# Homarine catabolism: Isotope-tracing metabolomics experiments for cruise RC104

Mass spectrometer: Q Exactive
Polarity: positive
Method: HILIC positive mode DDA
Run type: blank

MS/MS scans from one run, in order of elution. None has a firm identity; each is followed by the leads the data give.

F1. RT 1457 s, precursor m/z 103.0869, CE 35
# strong [40-100%]
59.061 [C2H7N2+ (C2H4O lost)]
# medium [10-40%]
62.982, 80.035, 103.087 [precursor]
# weak [0-10%]
60.045 [C2H6NO+ (C2H5N lost)], 62.061, 69.006, 75.964, 85.076 [C4H9N2+ (H2O lost)], 86.061 [C4H8NO+ (NH3 lost)], 100.025
What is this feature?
C4H11N2O+; most likely C4H10N2O as [M+H]+. No structure assigned. A better scan would help confirm this. Confidence 0.86.
Structure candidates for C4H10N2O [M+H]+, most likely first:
- 2,5-dimethyl-1,3,4-oxadiazolidine, CC1NNC(C)O1: 8%
- 3,5-dimethyl-1,2,4-oxadiazolidine, CC1NOC(C)N1: 3%
- something else: 89%

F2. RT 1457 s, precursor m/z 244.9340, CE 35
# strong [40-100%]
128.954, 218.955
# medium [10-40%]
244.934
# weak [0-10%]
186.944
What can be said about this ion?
Likely inorganic or metal-containing ion. Confidence 0.80.

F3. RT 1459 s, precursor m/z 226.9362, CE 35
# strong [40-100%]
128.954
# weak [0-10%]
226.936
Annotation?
Likely inorganic or metal-containing ion. A better scan would help confirm this. Confidence 0.78.

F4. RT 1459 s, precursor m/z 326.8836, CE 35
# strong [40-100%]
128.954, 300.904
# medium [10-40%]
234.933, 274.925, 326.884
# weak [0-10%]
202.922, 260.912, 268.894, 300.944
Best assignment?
Likely inorganic or metal-containing ion. Confidence 0.80.

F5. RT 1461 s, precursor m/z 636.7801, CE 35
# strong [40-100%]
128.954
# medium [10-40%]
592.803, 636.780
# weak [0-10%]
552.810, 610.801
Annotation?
Likely inorganic or metal-containing ion. Confidence 0.80.

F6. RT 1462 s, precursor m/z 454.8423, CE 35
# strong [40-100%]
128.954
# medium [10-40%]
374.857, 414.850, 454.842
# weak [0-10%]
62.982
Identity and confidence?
Likely inorganic or metal-containing ion. Confidence 0.80.

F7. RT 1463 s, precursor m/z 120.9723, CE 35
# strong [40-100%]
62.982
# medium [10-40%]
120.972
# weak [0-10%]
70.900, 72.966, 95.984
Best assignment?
Likely inorganic or metal-containing ion. Confidence 0.65.

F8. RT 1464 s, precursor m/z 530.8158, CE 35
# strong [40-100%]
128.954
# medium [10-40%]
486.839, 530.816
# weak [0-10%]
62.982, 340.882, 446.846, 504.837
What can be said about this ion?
Likely inorganic or metal-containing ion. Confidence 0.80.

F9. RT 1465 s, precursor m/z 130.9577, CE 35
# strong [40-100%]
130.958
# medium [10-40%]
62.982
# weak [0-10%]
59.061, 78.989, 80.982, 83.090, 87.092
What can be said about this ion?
Likely inorganic or metal-containing ion. Confidence 0.65.

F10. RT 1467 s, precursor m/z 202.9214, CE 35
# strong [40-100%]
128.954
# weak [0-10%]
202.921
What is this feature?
Likely inorganic or metal-containing ion. A better scan would help confirm this. Confidence 0.78.

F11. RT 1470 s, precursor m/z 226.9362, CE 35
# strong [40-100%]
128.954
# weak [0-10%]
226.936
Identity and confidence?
Likely inorganic or metal-containing ion. A better scan would help confirm this. Confidence 0.78.

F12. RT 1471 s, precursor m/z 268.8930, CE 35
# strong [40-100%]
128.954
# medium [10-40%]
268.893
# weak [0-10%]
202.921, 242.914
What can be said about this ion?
Likely inorganic or metal-containing ion. Confidence 0.80.

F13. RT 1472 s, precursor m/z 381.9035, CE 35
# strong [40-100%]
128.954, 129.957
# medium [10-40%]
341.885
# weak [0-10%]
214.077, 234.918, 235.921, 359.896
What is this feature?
Likely inorganic or metal-containing ion. Confidence 0.80.

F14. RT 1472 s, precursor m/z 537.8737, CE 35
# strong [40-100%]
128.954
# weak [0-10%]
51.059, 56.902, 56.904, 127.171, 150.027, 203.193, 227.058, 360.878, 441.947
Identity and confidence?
Likely inorganic or metal-containing ion. Confidence 0.65.

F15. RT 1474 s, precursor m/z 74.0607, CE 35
# strong [40-100%]
56.050 [C3H6N+ (H2O lost)], 74.061 [precursor]
# medium [10-40%]
57.034 [C3H5O+ (NH3 lost)], 57.071
# weak [0-10%]
71.030
What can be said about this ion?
Best ion formula, uncertain: C3H8NO+. Confidence 0.89. The spectrum may be mixed.
Structure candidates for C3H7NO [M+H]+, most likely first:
- 2-aminoprop-2-en-1-ol, C=C(N)CO: 15%
- N-Methylacetamide, CNC(C)=O: 11%
- Propanamide, CCC(N)=O: 9%
- 3-aminoprop-2-en-1-ol, NC=CCO: 8%
- Aminoacetone, CC(=O)CN: 7%
- something else: 50%

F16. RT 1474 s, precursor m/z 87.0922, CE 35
# strong [40-100%]
70.066 [C4H8N+ (NH3 lost)]
# medium [10-40%]
87.092 [precursor]
# weak [0-10%]
53.039, 58.066
Which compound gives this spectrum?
C4H11N2+; most likely C4H10N2 as [M+H]+. No structure assigned. Confidence 0.85.
Structure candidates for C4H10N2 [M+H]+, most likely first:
- 2-methylprop-1-ene-1,1-diamine, CC(C)=C(N)N: 11%
- 1-imino-2-methylpropan-2-amine, CC(C)(N)C=N: 4%
- but-3-ene-1,1-diamine, C=CCC(N)N: 4%
- 2-(methylideneamino)propan-2-amine, C=NC(C)(C)N: 4%
- pyrrolidin-3-amine, NC1CCNC1: 3%
- something else: 74%

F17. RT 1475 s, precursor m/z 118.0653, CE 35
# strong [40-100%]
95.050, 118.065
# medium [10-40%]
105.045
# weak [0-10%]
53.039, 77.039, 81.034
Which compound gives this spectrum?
Best ion formula, uncertain: C8H8N+.

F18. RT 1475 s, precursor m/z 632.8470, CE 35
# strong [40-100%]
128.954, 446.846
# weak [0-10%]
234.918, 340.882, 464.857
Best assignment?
Likely inorganic or metal-containing ion. Confidence 0.80.

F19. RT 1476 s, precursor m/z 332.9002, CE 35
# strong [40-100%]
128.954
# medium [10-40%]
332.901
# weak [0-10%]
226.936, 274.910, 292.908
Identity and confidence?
Likely inorganic or metal-containing ion. Confidence 0.80.

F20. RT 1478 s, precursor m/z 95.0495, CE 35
# strong [40-100%]
95.050 [precursor]
# weak [0-10%]
53.039 [C4H5+ (C2H2O lost)], 67.055 [C5H7+ (CO lost)], 71.030, 72.029, 77.039 [C6H5+ (H2O lost)], 77.993, 81.034 [C5H5O+ (CH2 lost)]
Annotation?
Best ion formula, uncertain: C6H7O+. Confidence 0.68.

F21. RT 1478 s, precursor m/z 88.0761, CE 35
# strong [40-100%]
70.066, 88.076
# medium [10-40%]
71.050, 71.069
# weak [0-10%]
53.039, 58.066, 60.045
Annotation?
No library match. No formula scored well. Losses from the precursor: NH3 to 71.050, H2O to 70.066.

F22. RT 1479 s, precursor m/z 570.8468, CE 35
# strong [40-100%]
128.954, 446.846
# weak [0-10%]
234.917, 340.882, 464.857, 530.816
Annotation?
Likely inorganic or metal-containing ion. Confidence 0.80.

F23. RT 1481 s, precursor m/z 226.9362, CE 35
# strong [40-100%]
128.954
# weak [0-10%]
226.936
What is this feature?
Likely inorganic or metal-containing ion. A better scan would help confirm this. Confidence 0.78.

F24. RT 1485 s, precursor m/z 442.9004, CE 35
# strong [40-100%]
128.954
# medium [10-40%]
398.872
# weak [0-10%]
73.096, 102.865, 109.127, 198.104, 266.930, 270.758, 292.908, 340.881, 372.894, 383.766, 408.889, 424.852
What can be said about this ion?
Likely inorganic or metal-containing ion. Confidence 0.80.

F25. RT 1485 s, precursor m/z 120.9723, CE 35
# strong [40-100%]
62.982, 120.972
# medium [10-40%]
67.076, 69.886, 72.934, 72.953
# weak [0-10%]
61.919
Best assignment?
Likely inorganic or metal-containing ion. Confidence 0.65.
